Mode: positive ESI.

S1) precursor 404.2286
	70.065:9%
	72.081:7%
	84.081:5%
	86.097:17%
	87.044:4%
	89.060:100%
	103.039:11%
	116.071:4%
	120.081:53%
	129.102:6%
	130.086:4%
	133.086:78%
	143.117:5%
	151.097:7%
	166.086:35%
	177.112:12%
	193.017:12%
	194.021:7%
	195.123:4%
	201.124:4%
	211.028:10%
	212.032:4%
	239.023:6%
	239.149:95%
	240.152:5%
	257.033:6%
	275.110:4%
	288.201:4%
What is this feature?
Candidate ion formulas, none certain: C20H30N5O4+ 0.10. Fragments with one fitting formula: 129.102 C6H13N2O+, 120.081 C8H10N+, 103.039 C4H7O3+, 89.060 C4H9O2+, 86.097 C5H12N+, 84.081 C5H10N+, 72.081 C4H10N+, 70.065 C4H8N+. Often a marker: 120.081 (phenylalanine immonium), 89.060 (polyethylene glycol unit), 86.097 (leucine or isoleucine immonium); isomers are possible. RT = 0.6 min

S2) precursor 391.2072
	70.065:9% [C4H8N+]
	71.086:8% [C5H11+]
	84.045:7% [C4H6NO+]
	84.081:9% [C5H10N+]
	86.097:37% [C5H12N+]
	116.071:30% [C5H10NO2+]
	120.081:18% [C8H10N+]
	121.065:9% [C8H9O+]
	149.023:51% [C8H5O3+]
	164.107:25% [C10H14NO+]
	166.086:19% [C9H12NO2+]
	177.044:8%
	194.081:7% [C10H12NO3+]
	201.007:25%
	212.128:21% [C11H18NO3+]
	215.139:8% [C10H19N2O3+]
	219.018:12%
	229.155:16% [C11H21N2O3+]
	230.139:68% [C11H20NO4+]
	242.102:10% [C11H16NO5+]
	247.049:15%
	307.165:100% [C16H23N2O4+ (loss of CH8O4)]
	308.168:8%
	337.176:9% [C17H25N2O5+ (loss of 3 H2O)]
	355.187:89% [C17H27N2O6+ (loss of 2 H2O)]
	356.191:9%
	373.197:17% [C17H29N2O7+ (loss of H2O)]
	391.208:17% [precursor]
Which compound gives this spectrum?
C17H31N2O8+; most likely C17H30N2O8 as [M+H]+. No structure assigned. Class: Carboxylic acids and derivatives. This scan alone may not settle the call. RT = 0.5 min

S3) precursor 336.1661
	57.034:10% [C3H5O+]
	70.065:11% [C4H8N+]
	84.081:13% [C5H10N+]
	86.097:30% [C5H12N+]
	116.071:13% [C5H10NO2+]
	121.065:16% [C8H9O+]
	125.047:26% [C6H7NO2+•]
	135.068:10% [C8H9NO+•]
	138.055:10% [C7H8NO2+]
	177.044:14%
	190.108:10% [C8H16NO4+]
	192.102:100% [C11H14NO2+]
	193.106:22%
	194.118:27% [C11H16NO2+]
	212.128:11% [C11H18NO3+]
	221.070:11%
	229.154:11%
	233.070:19%
	240.123:24% [C12H18NO4+ (loss of C2H8O4)]
	247.049:11%
	251.081:10%
	253.154:10%
	272.149:30% [C13H22NO5+ (loss of CH2O2 + H2O)]
	281.149:27%
	291.075:33%
	300.144:47% [C14H22NO6+ (loss of 2 H2O)]
	318.155:41% [C14H24NO7+ (loss of H2O)]
	319.161:10%
What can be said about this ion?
C14H26NO8+; most likely C14H25NO8 as [M+H]+. No structure assigned. This scan alone may not settle the call. RT = 0.6 min

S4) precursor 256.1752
	89.060:100% [C4H9O2+]
	133.086:58%
	151.097:5% [C6H15O4+]
	177.112:8% [C8H17O4+ (loss of C2H9NO2)]
	239.149:50% [C10H23O6+ (loss of NH3)]
	240.152:4%
Identity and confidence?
[M+NH4]+ of C10H22O6; probably pentaethylene glycol, OCCOCCOCCOCCOCCO or a near isomer. Class: Organooxygen compounds. RT = 0.6 min.
Ranked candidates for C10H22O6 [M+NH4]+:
- pentaethylene glycol, OCCOCCOCCOCCOCCO, p=0.46
- something else, p=0.54

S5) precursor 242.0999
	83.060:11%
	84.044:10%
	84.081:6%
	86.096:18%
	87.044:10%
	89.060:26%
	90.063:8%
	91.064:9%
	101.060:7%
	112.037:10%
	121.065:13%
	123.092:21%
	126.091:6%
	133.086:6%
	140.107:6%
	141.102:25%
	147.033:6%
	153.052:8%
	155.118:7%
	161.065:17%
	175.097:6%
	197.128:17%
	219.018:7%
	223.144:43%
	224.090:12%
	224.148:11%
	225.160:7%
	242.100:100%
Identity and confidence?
Ion formula C9H17NNaO5+; adduct and structure open. This scan alone may not settle the call. RT = 0.6 min

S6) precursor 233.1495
	56.050:10% [C3H6N+]
	57.034:7% [C3H5O+]
	58.066:3%
	70.065:4%
	74.060:100% [C3H8NO+]
	82.065:4% [C5H8N+]
	83.049:3%
	84.045:4%
	86.097:31% [C5H12N+]
	87.100:5%
	88.039:4% [C3H6NO2+]
	88.076:21% [C4H10NO+]
	101.071:6% [C4H9N2O+]
	112.076:6% [C6H10NO+]
	113.071:6% [C5H9N2O+]
	121.065:7% [C8H9O+]
	128.071:5% [C6H10NO2+]
	132.102:31% [C6H14NO2+]
	146.081:3%
	158.081:6% [C7H12NO3+ (loss of C3H9NO)]
	168.102:7% [C9H14NO2+ (loss of CH7NO2)]
	169.134:3%
	186.112:4%
	187.144:24% [C9H19N2O2+ (loss of CH2O2)]
	215.139:5% [C10H19N2O3+ (loss of H2O)]
	233.150:12% [precursor]
What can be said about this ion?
C10H21N2O4+; most likely C10H20N2O4 as [M+H]+. No structure assigned. RT = 0.6 min.
Ranked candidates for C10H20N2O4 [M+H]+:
- Threonylleucine, CC(C)CC(NC(=O)C(N)C(C)O)C(=O)O, p=0.30
- Thr-Ile, CCC(C)C(NC(=O)C(N)C(C)O)C(=O)O, p=0.10
- something else, p=0.60

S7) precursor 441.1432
	70.065:10% [C4H8N+]
	85.029:13% [C4H5O2+]
	86.097:15% [C5H12N+]
	91.039:9% [C3H7O3+]
	92.050:13% [C6H6N+]
	94.065:35% [C6H8N+]
	108.044:56% [C6H6NO+]
	114.055:14% [C5H8NO2+]
	116.071:22% [C5H10NO2+]
	122.060:10% [C7H8NO+]
	124.039:15% [C6H6NO2+]
	124.087:63% [C6H10N3+]
	132.102:20% [C6H14NO2+]
	136.076:17% [C8H10NO+]
	143.118:16% [C7H15N2O+]
	156.011:20% [C6H6NO2S+]
	160.076:10% [C10H10NO+]
	189.124:12% [C8H17N2O3+]
	203.139:11% [C9H19N2O3+]
	204.044:99%
	247.129:9% [C10H19N2O5+]
	254.102:16% [C12H16NO5+]
	276.075:10% [C13H12N2O5+•]
	279.091:28% [C12H15N4O2S+]
	280.118:17% [C14H18NO5+]
	357.145:45%
	405.166:49%
	441.144:100% [precursor]
What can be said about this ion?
[M+H]+ of C18H24N4O7S; best candidate, uncertain: Cc1cc(C)nc(NS(=O)(=O)c2ccc(NC3OC(CO)C(O)C(O)C3O)cc2)n1. Class: Benzene and substituted derivatives. RT = 0.5 min.
Ranked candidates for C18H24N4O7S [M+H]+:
- Cc1cc(C)nc(NS(=O)(=O)c2ccc(NC3OC(CO)C(O)C(O)C3O)cc2)n1, p=0.68
- something else, p=0.32

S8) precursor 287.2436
	70.065:7% [C4H8N+]
	72.081:30% [C4H10N+]
	84.044:3%
	84.081:8% [C5H10N+]
	86.097:25% [C5H12N+]
	100.076:100% [C5H10NO+]
	116.071:4% [C5H10NO2+]
	121.065:4% [C8H9O+]
	122.068:5%
	123.092:3%
	126.091:5% [C7H12NO+]
	129.102:6% [C6H13N2O+]
	141.102:11% [C7H13N2O+]
	171.149:99% [C9H19N2O+]
	172.153:5%
	175.120:5% [C6H15N4O2+]
	185.165:12% [C10H21N2O+]
	189.123:3%
	199.144:4% [C10H19N2O2+ (loss of C4H12N2)]
	213.160:4%
	268.144:6%
	269.149:12%
	269.233:4%
	287.244:19% [precursor]
Which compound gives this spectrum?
[M+H]+ of C14H30N4O2; best candidate, uncertain: N1,N12-Diacetylspermine, CC(=O)NCCCNCCCCNCCCNC(C)=O. Class: Carboximidic acids and derivatives. RT = 0.5 min.
Ranked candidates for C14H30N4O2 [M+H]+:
- N1,N12-Diacetylspermine, CC(=O)NCCCNCCCCNCCCNC(C)=O, p=0.70
- something else, p=0.30

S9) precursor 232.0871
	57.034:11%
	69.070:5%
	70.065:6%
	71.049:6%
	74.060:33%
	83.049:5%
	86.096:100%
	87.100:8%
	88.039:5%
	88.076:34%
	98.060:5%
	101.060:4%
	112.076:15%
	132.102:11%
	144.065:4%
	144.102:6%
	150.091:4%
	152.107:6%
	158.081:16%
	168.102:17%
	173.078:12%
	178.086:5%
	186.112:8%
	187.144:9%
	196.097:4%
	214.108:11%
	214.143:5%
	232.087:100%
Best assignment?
Fragments with one fitting formula: 158.081 C7H12NO3+, 152.107 C9H14NO+, 57.034 C3H5O+. RT = 0.5 min

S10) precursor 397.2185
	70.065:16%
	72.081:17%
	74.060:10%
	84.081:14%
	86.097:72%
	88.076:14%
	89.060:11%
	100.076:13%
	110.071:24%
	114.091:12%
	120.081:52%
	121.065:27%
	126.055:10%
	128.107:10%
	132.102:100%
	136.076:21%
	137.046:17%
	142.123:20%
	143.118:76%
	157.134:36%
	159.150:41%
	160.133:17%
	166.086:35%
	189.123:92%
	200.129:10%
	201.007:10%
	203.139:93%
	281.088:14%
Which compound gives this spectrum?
Candidate ion formulas, none certain: C16H33N2O9+ 0.17; C17H29N6O5+ 0.09. Fragments with one fitting formula: 159.150 C8H19N2O+, 157.134 C8H17N2O+, 143.118 C7H15N2O+, 142.123 C8H16NO+, 136.076 C8H10NO+, 132.102 C6H14NO2+, 128.107 C7H14NO+, 126.055 C6H8NO2+, 121.065 C8H9O+, 120.081 C8H10N+, 114.091 C6H12NO+, 110.071 C5H8N3+, 100.076 C5H10NO+, 89.060 C4H9O2+, 88.076 C4H10NO+, 86.097 C5H12N+, 84.081 C5H10N+, 74.060 C3H8NO+, 72.081 C4H10N+, 70.065 C4H8N+. Often a marker: 136.076 (tyrosine immonium), 120.081 (phenylalanine immonium), 110.071 (histidine immonium); isomers are possible. RT = 0.6 min

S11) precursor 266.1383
	84.081:8% [C5H10N+]
	86.097:7% [C5H12N+]
	93.070:3%
	99.044:3%
	120.081:7% [C8H10N+]
	121.065:100% [C8H9O+]
	122.071:5%
	146.081:13% [C6H12NO3+]
	150.077:4%
	150.091:4% [C9H12NO+]
	193.017:13%
	211.028:9%
	239.023:3%
	257.033:3%
	266.138:52% [precursor]
What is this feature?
Tentative composition C14H20NO4+. RT = 0.5 min

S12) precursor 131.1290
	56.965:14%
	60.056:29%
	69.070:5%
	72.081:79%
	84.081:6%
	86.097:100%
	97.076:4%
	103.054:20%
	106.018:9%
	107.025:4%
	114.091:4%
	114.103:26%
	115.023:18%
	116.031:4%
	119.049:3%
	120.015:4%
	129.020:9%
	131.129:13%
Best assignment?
Ion formula C5H15N4+; adduct and structure open. RT = 0.6 min

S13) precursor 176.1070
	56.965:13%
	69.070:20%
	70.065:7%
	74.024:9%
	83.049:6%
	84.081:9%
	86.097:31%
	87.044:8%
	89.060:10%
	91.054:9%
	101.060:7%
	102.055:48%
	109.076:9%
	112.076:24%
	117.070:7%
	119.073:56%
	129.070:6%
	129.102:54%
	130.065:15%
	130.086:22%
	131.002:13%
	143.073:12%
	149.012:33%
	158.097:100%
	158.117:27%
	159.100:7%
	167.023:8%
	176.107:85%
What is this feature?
Ion formula C11H14NO+; adduct and structure open. This scan alone may not settle the call. RT = 0.6 min

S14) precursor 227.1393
	70.065:6% [C4H8N+]
	86.097:25% [C5H12N+]
	93.070:4%
	109.076:7% [C6H9N2+]
	116.071:36% [C5H10NO2+]
	121.065:100% [C8H9O+]
	122.068:4%
What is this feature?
Tentative composition C11H19N2O3+. RT = 0.6 min

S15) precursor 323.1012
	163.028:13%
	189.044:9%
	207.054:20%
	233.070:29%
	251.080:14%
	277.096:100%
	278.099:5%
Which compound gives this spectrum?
Reads as metal adduct ion. RT = 0.6 min

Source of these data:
Source: Homo sapiens
MS platform: Q Exactive
Study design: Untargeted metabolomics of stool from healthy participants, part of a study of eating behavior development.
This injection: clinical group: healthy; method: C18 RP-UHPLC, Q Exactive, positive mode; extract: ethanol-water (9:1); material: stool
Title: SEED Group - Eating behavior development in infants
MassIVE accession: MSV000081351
